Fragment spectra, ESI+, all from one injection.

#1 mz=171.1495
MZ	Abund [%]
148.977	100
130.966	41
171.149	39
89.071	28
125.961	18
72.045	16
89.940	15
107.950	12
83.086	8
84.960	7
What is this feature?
Ion formula probably C9H19N2O+. Some main peaks are unassigned, so the spectrum may be mixed. Elutes at 8 s.

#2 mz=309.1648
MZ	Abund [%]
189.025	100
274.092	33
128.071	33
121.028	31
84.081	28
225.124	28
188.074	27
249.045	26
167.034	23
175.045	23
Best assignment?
Composition C12H25N2O7+; not identified further. This scan alone may not settle the call. Some main peaks are unassigned, so the spectrum may be mixed. Elutes at 15 s.

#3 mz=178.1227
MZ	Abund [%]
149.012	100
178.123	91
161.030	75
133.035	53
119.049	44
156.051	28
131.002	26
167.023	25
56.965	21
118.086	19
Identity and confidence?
Ion formula probably C11H16NO+. Some main peaks are unassigned, so the spectrum may be mixed. Elutes at 15 s.

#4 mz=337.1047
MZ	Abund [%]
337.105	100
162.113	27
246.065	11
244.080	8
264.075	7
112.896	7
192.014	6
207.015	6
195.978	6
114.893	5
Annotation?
Ion formula probably C18H18NaO5+. This scan alone may not settle the call. Elutes at 16 s.

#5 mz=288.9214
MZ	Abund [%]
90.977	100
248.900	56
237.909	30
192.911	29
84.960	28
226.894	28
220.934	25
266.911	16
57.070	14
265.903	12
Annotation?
Likely inorganic or metal-containing ion. Elutes at 9 s.

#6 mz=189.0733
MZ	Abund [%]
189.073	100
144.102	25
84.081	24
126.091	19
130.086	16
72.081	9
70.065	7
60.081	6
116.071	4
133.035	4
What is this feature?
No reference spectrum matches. No formula scored well. Fragments with one fitting formula: 116.071 C5H10NO2+, 84.081 C5H10N+, 70.065 C4H8N+. Often a marker: 84.081 (lysine or pipecolate immonium), 70.065 (proline immonium); isomers are possible. Elutes at 18 s.

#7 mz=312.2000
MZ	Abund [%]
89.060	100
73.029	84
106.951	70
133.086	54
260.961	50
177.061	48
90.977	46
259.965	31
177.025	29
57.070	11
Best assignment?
Ion formula probably C13H30NO7+. This scan alone may not settle the call. Some main peaks are unassigned, so the spectrum may be mixed. Elutes at 14 s.

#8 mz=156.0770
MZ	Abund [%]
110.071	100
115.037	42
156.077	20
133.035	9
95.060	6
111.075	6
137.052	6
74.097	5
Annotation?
Likely histidine, NC(Cc1c[nH]cn1)C(=O)O (C6H9N3O2, [M+H]+). This scan alone may not settle the call. Elutes at 16 s.
Assigned peaks: 95.060 = C5H7N2+ (loss of CH3NO2); 110.071 = C5H8N3+ histidine immonium; 156.077 = C6H10N3O2+ (precursor)
Candidates for C6H9N3O2 [M+H]+, with the chance of each: histidine, NC(Cc1c[nH]cn1)C(=O)O (0.85); not listed (0.15)

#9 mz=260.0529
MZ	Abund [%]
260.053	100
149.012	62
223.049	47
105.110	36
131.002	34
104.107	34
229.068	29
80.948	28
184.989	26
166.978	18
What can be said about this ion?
Composition C8H15KNO6+; not identified further. This ion alone may not settle the call. Elutes at 17 s.

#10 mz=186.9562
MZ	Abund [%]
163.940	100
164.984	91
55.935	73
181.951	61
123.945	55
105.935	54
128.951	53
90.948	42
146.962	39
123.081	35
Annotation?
Likely inorganic or metal-containing ion. Elutes at 7 s.

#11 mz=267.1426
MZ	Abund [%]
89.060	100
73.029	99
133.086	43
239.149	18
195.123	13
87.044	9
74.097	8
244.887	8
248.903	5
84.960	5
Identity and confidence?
Likely formula C11H22O7 ([M+H]+, ion C11H23O7+). This scan alone may not settle the call. Elutes at 12 s.
Assigned peaks: 73.029 = C3H5O2+; 87.044 = C4H7O2+; 89.060 = C4H9O2+; 133.086 = C6H13O3+; 195.123 = C8H19O5+ (loss of C3H4O2); 239.149 = C10H23O6+ (loss of CO)
Candidates for C11H22O7 [M+H]+, with the chance of each: O=COCCOCCOCCOCCOCCO (in silico) (0.16); not listed (0.84)

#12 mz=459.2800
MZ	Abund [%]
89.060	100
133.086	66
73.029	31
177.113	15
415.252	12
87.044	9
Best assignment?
Likely decaethylene glycol, OCCOCCOCCOCCOCCOCCOCCOCCOCCOCCO (C20H42O11, [M+H]+). Elutes at 8 s.
Assigned peaks: 73.029 = C3H5O2+; 87.044 = C4H7O2+; 89.060 = C4H9O2+ (piece *CCOCCO); 133.086 = C6H13O3+ (piece *CCOCCOCCO); 177.113 = C8H17O4+ (piece *CCOCCOCCOCCO); 415.252 = C18H39O10+ (loss of C2H4O)
Candidates for C20H42O11 [M+H]+, with the chance of each: decaethylene glycol, OCCOCCOCCOCCOCCOCCOCCOCCOCCOCCO (0.78); not listed (0.22)

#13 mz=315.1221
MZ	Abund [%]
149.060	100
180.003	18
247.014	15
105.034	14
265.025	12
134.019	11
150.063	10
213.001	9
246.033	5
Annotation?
Likely Diethylene glycol dibenzoate, O=C(OCCOCCOC(=O)c1ccccc1)c1ccccc1 (C18H18O5, [M+H]+). This scan alone may not settle the call. Elutes at 14 s.
Assigned peaks: 105.034 = C7H5O+ benzoyl; 149.060 = C9H9O2+ (piece *CCOC(=O)c1ccccc1)
Candidates for C18H18O5 [M+H]+, with the chance of each: Diethylene glycol dibenzoate, O=C(OCCOCCOC(=O)c1ccccc1)c1ccccc1 (0.72); not listed (0.28)

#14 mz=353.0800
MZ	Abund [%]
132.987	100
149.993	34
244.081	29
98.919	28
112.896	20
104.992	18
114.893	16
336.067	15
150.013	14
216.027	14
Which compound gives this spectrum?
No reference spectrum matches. No formula scored well. Elutes at 15 s.

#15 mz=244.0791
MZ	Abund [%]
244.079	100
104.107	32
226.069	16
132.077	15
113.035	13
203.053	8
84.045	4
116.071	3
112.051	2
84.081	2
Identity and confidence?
Ion formula probably C8H15NNaO6+. Elutes at 18 s.
Assigned peaks: 84.045 = C4H6NO+; 84.081 = C5H10N+; 104.107 = C5H14NO+; 116.071 = C5H10NO2+; 203.053 = C6H12NaO6+ (loss of C2H3N); 226.069 = C8H13NNaO5+ (loss of H2O); 244.079 = C8H15NNaO6+ (precursor)

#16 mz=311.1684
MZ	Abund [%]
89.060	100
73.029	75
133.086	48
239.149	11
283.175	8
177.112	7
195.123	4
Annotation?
[M+H]+ of C13H26O8; a weak lead is O=COCCOCCOCCOCCOCCOCCO or something close to it. Likely class: Carboxylic acids and derivatives. Elutes at 7 s.
Assigned peaks: 73.029 = C3H5O2+; 89.060 = C4H9O2+; 133.086 = C6H13O3+; 177.112 = C8H17O4+; 195.123 = C8H19O5+; 239.149 = C10H23O6+ (loss of C3H4O2); 283.175 = C12H27O7+ (loss of CO)
Candidates for C13H26O8 [M+H]+, with the chance of each: O=COCCOCCOCCOCCOCCOCCO (0.41); O=C(O)CCOCCOCCOCCOCCOCCO (0.03); not listed (0.56)

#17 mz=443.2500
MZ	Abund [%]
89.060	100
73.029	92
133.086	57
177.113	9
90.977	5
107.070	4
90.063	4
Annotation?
Likely formula C19H38O11 ([M+H]+, ion C19H39O11+). Elutes at 9 s.
Assigned peaks: 73.029 = C3H5O2+; 89.060 = C4H9O2+; 107.070 = C4H11O3+; 133.086 = C6H13O3+; 177.113 = C8H17O4+
Candidates for C19H38O11 [M+H]+, with the chance of each: O=COCCOCCOCCOCCOCCOCCOCCOCCOCCO (in silico) (0.17); O=C(O)CCOCCOCCOCCOCCOCCOCCOCCOCCO (0.05); not listed (0.78)

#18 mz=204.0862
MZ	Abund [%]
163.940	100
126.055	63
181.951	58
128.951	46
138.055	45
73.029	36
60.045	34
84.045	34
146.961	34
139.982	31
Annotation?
Composition C8H14NO5+; not identified further. This scan alone may not settle the call. Some main peaks are unassigned, so the spectrum may be mixed. Elutes at 9 s.

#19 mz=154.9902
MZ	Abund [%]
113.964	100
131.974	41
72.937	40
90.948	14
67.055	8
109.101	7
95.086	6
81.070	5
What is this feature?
Likely inorganic or metal-containing ion. Elutes at 10 s.

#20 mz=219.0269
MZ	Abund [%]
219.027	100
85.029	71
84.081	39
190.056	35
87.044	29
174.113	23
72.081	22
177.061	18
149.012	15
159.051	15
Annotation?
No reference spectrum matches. No formula scored well. Fragments with one fitting formula: 85.029 C4H5O2+. Elutes at 17 s.

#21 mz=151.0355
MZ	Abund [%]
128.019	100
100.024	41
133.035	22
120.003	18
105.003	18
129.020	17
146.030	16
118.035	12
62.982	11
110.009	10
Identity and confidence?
Likely magnesium adduct ion: MgC5H7N2O2+. Elutes at 15 s.

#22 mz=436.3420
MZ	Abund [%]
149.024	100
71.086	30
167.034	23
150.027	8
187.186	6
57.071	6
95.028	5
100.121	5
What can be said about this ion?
Likely formula C26H42O4 ([M+NH4]+, ion C26H46NO4+). Likely class: Benzene and substituted derivatives. Elutes at 8 s.
Assigned peaks: 57.071 = C4H9+; 71.086 = C5H11+; 149.024 = C8H5O3+; 167.034 = C8H7O4+
Candidates for C26H42O4 [M+NH4]+, with the chance of each: Dinonyl phthalate, CCCCCCCCCOC(=O)c1ccccc1C(=O)OCCCCCCCCC (0.11); Octyl decyl phthalate, CCCCCCCCCCOC(=O)c1ccccc1C(=O)OCCCCCCCC (0.05); 1-O-heptyl 2-O-undecyl benzene-1,2-dicarboxylate, CCCCCCCCCCCOC(=O)c1ccccc1C(=O)OCCCCCCC (0.04); bis(2-ethylheptyl) benzene-1,2-dicarboxylate, CCCCCC(CC)COC(=O)c1ccccc1C(=O)OCC(CC)CCCCC (0.03); not listed (0.77)

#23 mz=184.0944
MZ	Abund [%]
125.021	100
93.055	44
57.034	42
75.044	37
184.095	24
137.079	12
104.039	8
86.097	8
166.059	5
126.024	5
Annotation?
Likely Carnitine, C[N+](C)(C)CC(O)CC(=O)O (C7H15NO3, [M+Na]+). Elutes at 17 s.
Assigned peaks: 57.034 = C3H5O+; 75.044 = C3H7O2+; 86.097 = C5H12N+ (loss of C2H3NaO3); 93.055 = C3H9O3+ (loss of C4H6NNa); 125.021 = C4H6NaO3+ (loss of C3H9N); 184.095 = C7H15NNaO3+ (precursor)
Candidates, with the chance of each: Carnitine, C[N+](C)(C)CC(O)CC(=O)O as [M+Na]+ (0.74); C[N+](C)(C)C(CO)CC(=O)[O-] as [M+Na]+ (in silico) (0.03); not listed (0.23)

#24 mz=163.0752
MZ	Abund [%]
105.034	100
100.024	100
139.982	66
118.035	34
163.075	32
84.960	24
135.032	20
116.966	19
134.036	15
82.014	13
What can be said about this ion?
Ion formula probably C10H11O2+. Possibly formed in the source. Some main peaks are unassigned, so the spectrum may be mixed. Elutes at 14 s.

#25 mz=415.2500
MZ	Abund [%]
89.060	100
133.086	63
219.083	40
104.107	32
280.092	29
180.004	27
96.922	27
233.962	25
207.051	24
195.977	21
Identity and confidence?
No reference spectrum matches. No formula scored well. Fragments with one fitting formula: 104.107 C5H14NO+, 89.060 C4H9O2+. Often a marker: 104.107 (choline), 89.060 (polyethylene glycol unit); isomers are possible. Elutes at 15 s.

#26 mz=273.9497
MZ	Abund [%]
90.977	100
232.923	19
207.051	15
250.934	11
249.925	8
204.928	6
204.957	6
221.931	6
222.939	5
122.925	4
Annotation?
Likely inorganic or metal-containing ion. Elutes at 14 s.

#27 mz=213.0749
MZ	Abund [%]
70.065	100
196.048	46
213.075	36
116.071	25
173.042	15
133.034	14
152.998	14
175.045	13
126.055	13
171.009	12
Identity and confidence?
Tentatively Arginine, NC(N)=NCCCC(N)C(=O)O (C6H14N4O2, [M+K]+). This ion alone may not settle the call. Elutes at 15 s.
Assigned peaks: 70.065 = C4H8N+; 116.071 = C5H10NO2+ (loss of CH4KN3); 196.048 = C6H11KN3O2+ (loss of NH3); 213.075 = C6H14KN4O2+ (precursor)

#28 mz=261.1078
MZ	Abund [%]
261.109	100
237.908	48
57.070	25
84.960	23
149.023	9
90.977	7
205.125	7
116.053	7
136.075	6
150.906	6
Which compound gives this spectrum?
Ion formula probably C13H18NaO4+. The call may need more than this one scan. Elutes at 9 s.

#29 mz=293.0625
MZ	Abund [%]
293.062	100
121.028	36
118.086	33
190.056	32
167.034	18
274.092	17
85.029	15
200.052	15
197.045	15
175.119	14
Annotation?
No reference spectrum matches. No formula scored well. Fragments with one fitting formula: 85.029 C4H5O2+. Elutes at 17 s.

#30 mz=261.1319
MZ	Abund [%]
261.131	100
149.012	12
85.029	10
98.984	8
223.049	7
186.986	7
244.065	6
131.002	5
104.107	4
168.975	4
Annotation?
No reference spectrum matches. No formula scored well. Fragments with one fitting formula: 104.107 C5H14NO+, 85.029 C4H5O2+. Often a marker: 104.107 (choline); isomers are possible. Elutes at 19 s.

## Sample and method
Sample origin: Homo sapiens
MS platform: Q Exactive
Time: day 5
Method: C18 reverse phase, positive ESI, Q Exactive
Extract: ethanol-water (9:1)
Material: feces
